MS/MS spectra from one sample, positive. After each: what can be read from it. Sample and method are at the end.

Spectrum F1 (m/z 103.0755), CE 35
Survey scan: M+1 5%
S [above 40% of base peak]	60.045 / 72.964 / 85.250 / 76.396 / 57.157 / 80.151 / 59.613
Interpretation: The ion is C5H11O2+. This scan alone may not settle the call. Some main peaks are unassigned, so the spectrum may be mixed. Eluted at 20.5 min.

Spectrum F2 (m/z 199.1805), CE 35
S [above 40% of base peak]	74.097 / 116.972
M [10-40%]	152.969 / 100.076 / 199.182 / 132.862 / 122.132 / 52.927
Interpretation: C11H23N2O+; most likely C11H22N2O as [M+H]+. No structure assigned. This scan alone may not settle the call. The spectrum may be mixed. Eluted at 20.5 min.
Ranked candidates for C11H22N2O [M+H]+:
3-cyclohexyl-1,1-diethylurea, CCN(CC)C(=O)NC1CCCCC1: 35%
none of these: 65%
Annotated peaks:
74.097 = C4H12N+ loss of C7H11NO
100.076 = C5H10NO+ loss of C6H13N
199.182 = C11H23N2O+ (precursor)

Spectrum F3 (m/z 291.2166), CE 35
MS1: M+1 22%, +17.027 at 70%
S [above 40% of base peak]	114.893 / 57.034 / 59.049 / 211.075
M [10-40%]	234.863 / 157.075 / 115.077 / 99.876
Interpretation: Best ion formula, uncertain: C15H31O5+. This scan alone may not settle the call. Some main peaks are unassigned, so the spectrum may be mixed. Eluted at 20.5 min.

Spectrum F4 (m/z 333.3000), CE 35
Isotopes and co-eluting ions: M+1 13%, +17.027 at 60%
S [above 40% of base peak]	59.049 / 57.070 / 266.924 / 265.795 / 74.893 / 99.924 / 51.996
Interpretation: The ion is C19H41O4+. This scan alone may not settle the call. Some main peaks are unassigned, so the spectrum may be mixed. Eluted at 20.5 min.

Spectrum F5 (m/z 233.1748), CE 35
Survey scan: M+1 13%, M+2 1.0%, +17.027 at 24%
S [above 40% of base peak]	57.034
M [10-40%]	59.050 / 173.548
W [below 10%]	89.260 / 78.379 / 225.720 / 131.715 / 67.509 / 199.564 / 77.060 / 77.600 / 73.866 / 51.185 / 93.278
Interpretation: The ion is C12H25O4+. Eluted at 20.5 min.
Ranked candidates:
Tetrapropylene glycol, CC(O)COC(C)COC(C)COC(C)CO as [M+H-H2O]+: 5%
3-[3-(3-prop-2-enoxypropoxy)propoxy]propan-1-ol, C=CCOCCCOCCCOCCCO as [M+H]+: 4%
CC=COC(C)COCC(C)OCC(C)O as [M+H]+ (in silico): 4%
none of these: 87%
Annotated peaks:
57.034 = C3H5O+ loss of C9H20O3
59.050 = C3H7O+ loss of C9H18O3
77.060 = C3H9O2+ loss of C9H16O2

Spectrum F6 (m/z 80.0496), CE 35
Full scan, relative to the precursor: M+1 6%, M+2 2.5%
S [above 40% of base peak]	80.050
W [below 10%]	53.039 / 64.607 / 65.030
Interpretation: The ion is C5H6N+. This scan alone may not settle the call. Eluted at 20.5 min.
Annotated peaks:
53.039 = C4H5+ loss of HCN
80.050 = C5H6N+ (precursor)

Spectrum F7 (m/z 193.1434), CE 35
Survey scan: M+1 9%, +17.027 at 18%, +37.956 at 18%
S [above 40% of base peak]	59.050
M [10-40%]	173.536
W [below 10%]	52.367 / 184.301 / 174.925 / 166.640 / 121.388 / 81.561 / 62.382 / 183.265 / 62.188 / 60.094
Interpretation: The ion is C9H21O4+. This scan alone may not settle the call. Eluted at 20.5 min.
Ranked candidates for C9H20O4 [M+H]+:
2-[2-(2-hydroxypropoxy)propoxy]propan-1-ol, CC(O)COC(C)COC(C)CO: 30%
3-[3-(3-hydroxypropoxy)propoxy]propan-1-ol, OCCCOCCCOCCCO: 9%
CC(CO)OCCCOCCCO (in silico): 3%
none of these: 58%
Annotated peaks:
59.050 = C3H7O+ loss of C6H14O3

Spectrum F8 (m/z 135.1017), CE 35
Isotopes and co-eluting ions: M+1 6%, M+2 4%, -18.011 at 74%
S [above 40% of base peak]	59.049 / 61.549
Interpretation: C6H15O3+; most likely C6H14O3 as [M+H]+. No structure assigned. This scan alone may not settle the call. Eluted at 20.5 min.
Ranked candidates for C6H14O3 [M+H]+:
1,2,6-Hexanetriol, OCCCCC(O)CO: 34%
Diglyme, COCCOCCOC: 9%
poly(propylene glycol) macromolecule, CC(O)COC(C)CO: 7%
none of these: 50%
Annotated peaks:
59.049 = C3H7O+ loss of C3H8O2

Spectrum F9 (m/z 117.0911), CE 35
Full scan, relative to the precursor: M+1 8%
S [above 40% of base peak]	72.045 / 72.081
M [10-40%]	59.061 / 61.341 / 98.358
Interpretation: Best ion formula, uncertain: C6H13O2+. Some main peaks are unassigned, so the spectrum may be mixed. Eluted at 20.6 min.

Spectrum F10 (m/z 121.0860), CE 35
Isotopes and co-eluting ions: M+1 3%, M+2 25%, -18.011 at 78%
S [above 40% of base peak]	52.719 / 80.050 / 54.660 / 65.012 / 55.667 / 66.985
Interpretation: Best ion formula, uncertain: C5H13O3+. Some main peaks are unassigned, so the spectrum may be mixed. Eluted at 20.6 min.

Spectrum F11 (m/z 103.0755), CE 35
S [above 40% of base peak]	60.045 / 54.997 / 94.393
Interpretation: The ion is C5H11O2+. This scan alone may not settle the call. Some main peaks are unassigned, so the spectrum may be mixed. Eluted at 20.6 min.

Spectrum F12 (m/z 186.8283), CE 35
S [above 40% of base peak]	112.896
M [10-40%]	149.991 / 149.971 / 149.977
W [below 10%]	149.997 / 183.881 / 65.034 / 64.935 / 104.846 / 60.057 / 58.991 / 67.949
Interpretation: Reads as inorganic or metal-containing ion. Eluted at 20.6 min.

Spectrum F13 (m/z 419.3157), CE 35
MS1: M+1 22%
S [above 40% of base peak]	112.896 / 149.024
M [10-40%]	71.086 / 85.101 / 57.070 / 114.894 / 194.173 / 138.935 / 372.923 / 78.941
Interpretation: Best ion formula, uncertain: C26H43O4+. This scan alone may not settle the call. Some main peaks are unassigned, so the spectrum may be mixed. Eluted at 20.6 min.

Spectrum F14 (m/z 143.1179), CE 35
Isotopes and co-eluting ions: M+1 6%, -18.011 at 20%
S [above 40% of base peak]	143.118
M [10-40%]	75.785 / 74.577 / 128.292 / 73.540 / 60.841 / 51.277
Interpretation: The ion is C7H15N2O+. This scan alone may not settle the call. Some main peaks are unassigned, so the spectrum may be mixed. Eluted at 20.6 min.

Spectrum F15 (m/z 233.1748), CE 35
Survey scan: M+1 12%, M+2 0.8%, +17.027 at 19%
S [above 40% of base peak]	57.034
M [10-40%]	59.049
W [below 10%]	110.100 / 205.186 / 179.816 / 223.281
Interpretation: Best ion formula, uncertain: C12H25O4+. Eluted at 20.6 min.
Ranked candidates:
Tetrapropylene glycol, CC(O)COC(C)COC(C)COC(C)CO as [M+H-H2O]+: 5%
CC=COC(C)COCC(C)OCC(C)O as [M+H]+ (in silico): 5%
CC=COCC(C)OCC(C)OCC(C)O as [M+H]+: 3%
none of these: 87%
Annotated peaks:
57.034 = C3H5O+ loss of C9H20O3
59.049 = C3H7O+ loss of C9H18O3

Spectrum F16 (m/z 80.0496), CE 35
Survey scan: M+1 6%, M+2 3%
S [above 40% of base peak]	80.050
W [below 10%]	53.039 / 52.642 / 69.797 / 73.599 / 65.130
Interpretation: The ion is C5H6N+. This scan alone may not settle the call. Eluted at 20.6 min.
Annotated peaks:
53.039 = C4H5+ loss of HCN
80.050 = C5H6N+ (precursor)

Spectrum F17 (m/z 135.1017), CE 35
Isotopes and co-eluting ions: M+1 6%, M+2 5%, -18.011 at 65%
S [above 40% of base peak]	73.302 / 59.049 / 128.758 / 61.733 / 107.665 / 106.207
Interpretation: The ion is C6H15O3+. This scan alone may not settle the call. Some main peaks are unassigned, so the spectrum may be mixed. Eluted at 20.6 min.

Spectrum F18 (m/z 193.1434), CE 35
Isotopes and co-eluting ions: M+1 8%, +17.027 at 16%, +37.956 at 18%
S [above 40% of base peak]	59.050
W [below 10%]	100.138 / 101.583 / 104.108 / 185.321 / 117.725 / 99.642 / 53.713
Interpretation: The ion is C9H21O4+. Eluted at 20.6 min.
Annotated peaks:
59.050 = C3H7O+ loss of C6H14O3

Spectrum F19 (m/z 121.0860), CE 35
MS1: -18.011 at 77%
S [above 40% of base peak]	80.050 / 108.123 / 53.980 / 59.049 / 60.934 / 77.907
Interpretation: C5H13O3+; most likely C5H12O3 as [M+H]+. No structure assigned. Some main peaks are unassigned, so the spectrum may be mixed. Eluted at 20.6 min.

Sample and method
Organism: Vibrio cholerae
Mass spectrometer: Thermo Fusion Orbitrap
Study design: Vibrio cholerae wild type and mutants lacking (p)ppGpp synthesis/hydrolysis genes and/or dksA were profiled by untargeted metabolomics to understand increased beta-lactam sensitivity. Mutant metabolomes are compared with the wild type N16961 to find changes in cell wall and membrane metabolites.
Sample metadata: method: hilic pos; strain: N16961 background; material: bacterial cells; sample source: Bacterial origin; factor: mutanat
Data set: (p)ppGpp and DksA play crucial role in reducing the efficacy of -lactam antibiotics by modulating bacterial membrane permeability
